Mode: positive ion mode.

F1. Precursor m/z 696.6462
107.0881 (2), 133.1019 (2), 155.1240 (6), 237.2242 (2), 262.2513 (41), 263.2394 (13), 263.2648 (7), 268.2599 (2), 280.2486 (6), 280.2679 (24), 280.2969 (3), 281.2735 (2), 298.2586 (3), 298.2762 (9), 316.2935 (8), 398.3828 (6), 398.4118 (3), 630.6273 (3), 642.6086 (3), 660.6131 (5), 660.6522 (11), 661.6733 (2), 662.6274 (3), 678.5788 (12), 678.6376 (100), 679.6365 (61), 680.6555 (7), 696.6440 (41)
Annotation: A weak lead: Cer 43:1;O4, C43H85NO5, [M+H]+. A better scan would help confirm this. Observed at 6.0 min. Collision energy 20.
Assigned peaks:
696.6440: C43H86NO5+ (precursor)
678.6376: C43H84NO4+ (loss of H2O)
298.2762: C18H36NO2+
263.2394: C18H31O+
262.2513: C18H32N+

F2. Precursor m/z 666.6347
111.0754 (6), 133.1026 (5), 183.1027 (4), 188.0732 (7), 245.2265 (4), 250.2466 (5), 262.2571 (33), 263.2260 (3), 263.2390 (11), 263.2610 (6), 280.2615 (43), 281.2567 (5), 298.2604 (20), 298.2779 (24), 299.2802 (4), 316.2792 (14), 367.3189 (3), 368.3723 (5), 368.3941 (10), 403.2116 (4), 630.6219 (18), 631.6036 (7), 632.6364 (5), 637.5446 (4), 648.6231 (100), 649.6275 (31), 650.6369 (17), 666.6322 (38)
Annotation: C42H84NO4+; most likely C42H83NO4 as [M+H]+. No structure assigned. A better scan would help confirm this. Observed at 6.0 min. Collision energy 20.
Assigned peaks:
666.6322: C42H84NO4+ (precursor)
648.6231: C42H82NO3+ (loss of H2O)
631.6036: C42H79O3+ (loss of H2O + NH3)
630.6219: C42H80NO2+ (loss of 2 H2O)
280.2615: C18H34NO+
263.2390: C18H31O+
245.2265: C18H29+
133.1026: C10H13+

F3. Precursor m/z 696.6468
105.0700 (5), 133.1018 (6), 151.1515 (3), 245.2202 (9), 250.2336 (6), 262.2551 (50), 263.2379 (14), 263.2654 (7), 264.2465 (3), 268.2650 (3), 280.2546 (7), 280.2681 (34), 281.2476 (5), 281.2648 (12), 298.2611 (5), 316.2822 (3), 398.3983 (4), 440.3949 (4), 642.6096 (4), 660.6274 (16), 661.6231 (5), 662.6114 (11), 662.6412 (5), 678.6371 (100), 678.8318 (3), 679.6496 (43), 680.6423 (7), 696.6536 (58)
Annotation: C43H86NO5+; most likely C43H85NO5 as [M+H]+. No structure assigned. Observed at 6.0 min. Collision energy 20.
Assigned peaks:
696.6536: C43H86NO5+ (precursor)
678.6371: C43H84NO4+ (loss of H2O)
662.6114: C42H80NO4+ (loss of CH6O)
660.6274: C43H82NO3+ (loss of 2 H2O)
281.2476: C18H33O2+
263.2379: C18H31O+
262.2551: C18H32N+
133.1018: C10H13+
105.0700: C8H9+

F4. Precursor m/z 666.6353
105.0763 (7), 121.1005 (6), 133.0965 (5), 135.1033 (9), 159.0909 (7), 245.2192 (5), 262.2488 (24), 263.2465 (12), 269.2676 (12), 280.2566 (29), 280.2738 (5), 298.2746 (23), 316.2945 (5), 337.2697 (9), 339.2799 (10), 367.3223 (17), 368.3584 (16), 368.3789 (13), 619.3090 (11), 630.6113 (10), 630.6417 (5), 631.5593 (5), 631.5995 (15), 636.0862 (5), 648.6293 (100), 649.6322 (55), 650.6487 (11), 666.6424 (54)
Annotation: C42H84NO4+; most likely C42H83NO4 as [M+H]+. No structure assigned. A better scan would help confirm this. Observed at 6.0 min. Collision energy 20.
Assigned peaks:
666.6424: C42H84NO4+ (precursor)
648.6293: C42H82NO3+ (loss of H2O)
631.5995: C42H79O3+ (loss of H2O + NH3)
630.6113: C42H80NO2+ (loss of 2 H2O)
367.3223: C23H43O3+
298.2746: C18H36NO2+
135.1033: C6H15O3+
121.1005: C9H13+

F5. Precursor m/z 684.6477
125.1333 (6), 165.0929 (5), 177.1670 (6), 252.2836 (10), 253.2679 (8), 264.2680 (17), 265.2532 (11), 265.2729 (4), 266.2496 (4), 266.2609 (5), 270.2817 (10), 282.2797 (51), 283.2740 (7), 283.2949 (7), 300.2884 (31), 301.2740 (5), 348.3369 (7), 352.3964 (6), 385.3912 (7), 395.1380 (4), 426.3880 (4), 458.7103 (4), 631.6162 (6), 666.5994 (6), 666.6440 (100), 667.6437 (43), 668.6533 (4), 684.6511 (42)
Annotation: C42H86NO5+; most likely C42H85NO5 as [M+H]+. No structure assigned. Observed at 6.0 min. Collision energy 20.
Assigned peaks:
684.6511: C42H86NO5+ (precursor)
666.6440: C42H84NO4+ (loss of H2O)
352.3964: C24H50N+
301.2740: C18H37O3+
300.2884: C18H38NO2+
282.2797: C18H36NO+
270.2817: C17H36NO+
265.2532: C18H33O+
264.2680: C18H34N+
125.1333: C9H17+

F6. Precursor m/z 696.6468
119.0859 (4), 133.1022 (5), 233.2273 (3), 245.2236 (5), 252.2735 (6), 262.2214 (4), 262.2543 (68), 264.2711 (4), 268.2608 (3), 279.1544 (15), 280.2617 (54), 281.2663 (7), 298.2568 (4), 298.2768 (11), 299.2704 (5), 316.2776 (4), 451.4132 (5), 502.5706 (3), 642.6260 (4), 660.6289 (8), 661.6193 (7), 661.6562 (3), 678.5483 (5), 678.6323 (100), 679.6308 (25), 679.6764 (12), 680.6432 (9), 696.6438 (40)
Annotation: A weak lead: Cer 43:1;O4, C43H85NO5, [M+H]+. A better scan would help confirm this. Observed at 6.0 min. Collision energy 20.
Assigned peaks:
696.6438: C43H86NO5+ (precursor)
679.6308: C43H83O5+ (loss of NH3)
678.6323: C43H84NO4+ (loss of H2O)
661.6193: C43H81O4+ (loss of H2O + NH3)
660.6289: C43H82NO3+ (loss of 2 H2O)
451.4132: C29H55O3+
299.2704: C22H35+
298.2768: C18H36NO2+
280.2617: C18H34NO+
264.2711: C18H34N+
262.2543: C18H32N+
245.2236: C18H29+
133.1022: C10H13+

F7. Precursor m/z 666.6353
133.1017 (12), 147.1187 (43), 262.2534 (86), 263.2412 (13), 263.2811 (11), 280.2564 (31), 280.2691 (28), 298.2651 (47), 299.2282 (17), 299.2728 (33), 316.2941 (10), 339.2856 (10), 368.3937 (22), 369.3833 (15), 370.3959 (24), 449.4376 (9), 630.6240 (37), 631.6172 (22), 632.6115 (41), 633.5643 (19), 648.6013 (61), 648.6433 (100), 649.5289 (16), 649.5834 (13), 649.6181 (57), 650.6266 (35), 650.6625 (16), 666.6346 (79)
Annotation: C42H84NO4+; most likely C42H83NO4 as [M+H]+. No structure assigned. Class: Sphingolipids. A better scan would help confirm this. Observed at 6.0 min. Collision energy 20.
Assigned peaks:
666.6346: C42H84NO4+ (precursor)
649.6181: C42H81O4+ (loss of NH3)
630.6240: C42H80NO2+ (loss of 2 H2O)
449.4376: C30H57O2+
339.2856: C21H39O3+
299.2728: C22H35+
262.2534: C18H32N+
147.1187: C11H15+
133.1017: C10H13+

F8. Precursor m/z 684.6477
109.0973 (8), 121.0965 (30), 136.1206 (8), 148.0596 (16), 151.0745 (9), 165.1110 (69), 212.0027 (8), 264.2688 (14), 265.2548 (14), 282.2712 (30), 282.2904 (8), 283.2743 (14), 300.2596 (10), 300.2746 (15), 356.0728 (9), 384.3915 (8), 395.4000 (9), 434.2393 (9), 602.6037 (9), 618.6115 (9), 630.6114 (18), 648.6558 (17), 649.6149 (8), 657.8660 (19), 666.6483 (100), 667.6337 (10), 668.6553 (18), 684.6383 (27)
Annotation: Ion formula probably C42H86NO5+. Observed at 6.0 min. Collision energy 20.

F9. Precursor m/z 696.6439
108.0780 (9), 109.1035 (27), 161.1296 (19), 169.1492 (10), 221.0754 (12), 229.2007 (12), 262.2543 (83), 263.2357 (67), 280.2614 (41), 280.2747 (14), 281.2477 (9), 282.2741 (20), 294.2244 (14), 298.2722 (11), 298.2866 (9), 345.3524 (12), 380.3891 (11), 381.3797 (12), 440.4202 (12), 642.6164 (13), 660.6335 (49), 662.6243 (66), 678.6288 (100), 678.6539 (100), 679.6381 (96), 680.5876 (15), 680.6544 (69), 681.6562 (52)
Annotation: Ion formula C43H86NO5+; adduct and structure open. A better scan would help confirm this. Observed at 6.0 min. Collision energy 20.

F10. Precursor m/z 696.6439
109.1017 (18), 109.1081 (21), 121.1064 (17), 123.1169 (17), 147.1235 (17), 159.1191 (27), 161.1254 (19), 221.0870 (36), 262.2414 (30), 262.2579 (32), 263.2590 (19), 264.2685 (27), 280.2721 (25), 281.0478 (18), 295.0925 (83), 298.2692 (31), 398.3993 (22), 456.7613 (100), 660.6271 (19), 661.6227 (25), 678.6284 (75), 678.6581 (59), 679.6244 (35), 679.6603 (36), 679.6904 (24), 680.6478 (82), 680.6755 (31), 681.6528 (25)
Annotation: Ion formula probably C43H86NO5+. A better scan would help confirm this. Some main peaks are unassigned, so the spectrum may be mixed. Observed at 6.0 min. Collision energy 20.

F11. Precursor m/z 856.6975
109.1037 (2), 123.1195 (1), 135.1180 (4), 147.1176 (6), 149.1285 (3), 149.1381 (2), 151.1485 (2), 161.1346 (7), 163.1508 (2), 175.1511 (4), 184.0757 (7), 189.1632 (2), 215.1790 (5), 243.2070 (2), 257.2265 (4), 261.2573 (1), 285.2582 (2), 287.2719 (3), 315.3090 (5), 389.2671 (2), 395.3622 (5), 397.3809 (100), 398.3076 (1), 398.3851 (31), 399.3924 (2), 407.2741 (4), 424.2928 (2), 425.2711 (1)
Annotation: Tentatively CCCCCC=CCC=CCCCCCCCC(=O)OCC1OC(OC2CCC3(C)C(=CCC4C3CCC3(C)C(C(C)CCC(CC)C(C)C)CCC43)C2)C(O)C(O)C1O or a related isomer (C53H90O7, [M+NH4]+). Observed at 6.0 min. Collision energy 20.
Ranked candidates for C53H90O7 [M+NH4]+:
CCCCCC=CCC=CCCCCCCCC(=O)OCC1OC(OC2CCC3(C)C(=CCC4C3CCC3(C)C(C(C)CCC(CC)C(C)C)CCC43)C2)C(O)C(O)C1O: 0.63
CCCCCC=CCC=CCCCCCCCC(=O)OC1C(O)C(CO)OC(OC2CCC3(C)C(=CCC4C3CCC3(C)C(C(C)CCC(CC)C(C)C)CCC43)C2)C1O: 0.09
none of these: 0.28
Assigned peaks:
397.3809: C29H49+
215.1790: C16H23+
184.0757: C12H10NO+
147.1176: C11H15+

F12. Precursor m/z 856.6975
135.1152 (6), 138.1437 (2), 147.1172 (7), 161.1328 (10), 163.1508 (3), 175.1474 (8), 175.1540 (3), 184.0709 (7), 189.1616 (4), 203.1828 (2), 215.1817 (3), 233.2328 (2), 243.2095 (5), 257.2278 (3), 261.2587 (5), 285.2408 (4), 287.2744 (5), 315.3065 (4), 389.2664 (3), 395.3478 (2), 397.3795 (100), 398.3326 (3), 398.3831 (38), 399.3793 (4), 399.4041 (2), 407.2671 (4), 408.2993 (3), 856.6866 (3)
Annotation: Tentatively CCCCCC=CCC=CCCCCCCCC(=O)OCC1OC(OC2CCC3(C)C(=CCC4C3CCC3(C)C(C(C)CCC(CC)C(C)C)CCC43)C2)C(O)C(O)C1O or a related isomer (C53H90O7, [M+NH4]+). Observed at 6.0 min. Collision energy 20.
Ranked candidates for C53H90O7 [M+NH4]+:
CCCCCC=CCC=CCCCCCCCC(=O)OCC1OC(OC2CCC3(C)C(=CCC4C3CCC3(C)C(C(C)CCC(CC)C(C)C)CCC43)C2)C(O)C(O)C1O: 0.61
CCCCCC=CCC=CCCCCCCCC(=O)OC1C(O)C(CO)OC(OC2CCC3(C)C(=CCC4C3CCC3(C)C(C(C)CCC(CC)C(C)C)CCC43)C2)C1O: 0.09
none of these: 0.30
Assigned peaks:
397.3795: C29H49+
287.2744: C21H35+
261.2587: C19H33+
243.2095: C18H27+
175.1474: C13H19+
161.1328: C12H17+
147.1172: C11H15+
135.1152: C10H15+

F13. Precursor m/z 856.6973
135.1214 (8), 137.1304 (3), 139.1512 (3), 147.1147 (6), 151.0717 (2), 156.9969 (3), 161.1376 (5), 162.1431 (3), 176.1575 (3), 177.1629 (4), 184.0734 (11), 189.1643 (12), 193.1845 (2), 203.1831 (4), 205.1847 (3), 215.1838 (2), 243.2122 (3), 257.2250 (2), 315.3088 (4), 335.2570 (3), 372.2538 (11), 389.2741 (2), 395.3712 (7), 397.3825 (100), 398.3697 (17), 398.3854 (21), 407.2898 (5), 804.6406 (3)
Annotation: Tentatively CCCCCC=CCC=CCCCCCCCC(=O)OCC1OC(OC2CCC3(C)C(=CCC4C3CCC3(C)C(C(C)CCC(CC)C(C)C)CCC43)C2)C(O)C(O)C1O or a related isomer (C53H90O7, [M+NH4]+). Class: Steroids and steroid derivatives. Observed at 6.0 min. Collision energy 20.
Ranked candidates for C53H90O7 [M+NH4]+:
CCCCCC=CCC=CCCCCCCCC(=O)OCC1OC(OC2CCC3(C)C(=CCC4C3CCC3(C)C(C(C)CCC(CC)C(C)C)CCC43)C2)C(O)C(O)C1O: 0.59
CCCCCC=CCC=CCCCCCCCC(=O)OC1C(O)C(CO)OC(OC2CCC3(C)C(=CCC4C3CCC3(C)C(C(C)CCC(CC)C(C)C)CCC43)C2)C1O: 0.09
none of these: 0.32
Assigned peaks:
397.3825: C29H49+
395.3712: C29H47+
372.2538: C23H34NO3+
189.1643: C14H21+

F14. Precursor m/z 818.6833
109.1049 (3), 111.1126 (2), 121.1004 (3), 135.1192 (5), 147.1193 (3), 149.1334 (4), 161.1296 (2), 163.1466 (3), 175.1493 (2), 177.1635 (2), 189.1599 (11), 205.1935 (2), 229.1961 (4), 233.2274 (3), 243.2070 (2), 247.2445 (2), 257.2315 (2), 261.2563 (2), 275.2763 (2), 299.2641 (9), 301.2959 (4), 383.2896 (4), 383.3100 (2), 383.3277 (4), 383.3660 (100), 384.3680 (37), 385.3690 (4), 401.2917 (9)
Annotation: Tentatively CCCCCCCCCCCCCCCC(=O)OCC1OC(OC2CCC3(C)C(=CCC4C3CCC3(C)C(C(C)CCC(C)C(C)C)CCC43)C2)C(O)C(O)C1O or a related isomer (C50H88O7, [M+NH4]+). Observed at 6.1 min. Collision energy 20.
Ranked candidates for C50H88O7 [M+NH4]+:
CCCCCCCCCCCCCCCC(=O)OCC1OC(OC2CCC3(C)C(=CCC4C3CCC3(C)C(C(C)CCC(C)C(C)C)CCC43)C2)C(O)C(O)C1O: 0.53
none of these: 0.47
Assigned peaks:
401.2917: C22H41O6+
383.3660: C28H47+
383.3277: C27H43O+
229.1961: C17H25+
149.1334: C11H17+

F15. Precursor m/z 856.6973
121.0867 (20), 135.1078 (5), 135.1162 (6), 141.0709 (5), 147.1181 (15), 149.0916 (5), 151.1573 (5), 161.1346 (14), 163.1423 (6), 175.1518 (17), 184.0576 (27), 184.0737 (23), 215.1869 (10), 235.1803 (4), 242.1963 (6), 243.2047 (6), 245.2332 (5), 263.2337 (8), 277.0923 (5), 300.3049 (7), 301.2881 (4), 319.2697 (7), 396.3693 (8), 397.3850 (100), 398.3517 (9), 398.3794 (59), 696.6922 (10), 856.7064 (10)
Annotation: Ion formula probably C53H94NO7+. Observed at 6.1 min. Collision energy 20.
Assigned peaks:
856.7064: C53H94NO7+ (precursor)
398.3794: C28H48N+
397.3850: C29H49+
301.2881: C22H37+
147.1181: C11H15+
141.0709: C11H9+
135.1162: C10H15+
121.0867: C5H13O3+

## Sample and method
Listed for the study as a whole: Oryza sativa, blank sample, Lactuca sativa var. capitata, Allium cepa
MS platform: Waters Xevo G2 Q-Tof
This injection: growth med: soil (promix and vermiculite); tissue: leaf, stem; organism: Sesamum indicum
Dataset: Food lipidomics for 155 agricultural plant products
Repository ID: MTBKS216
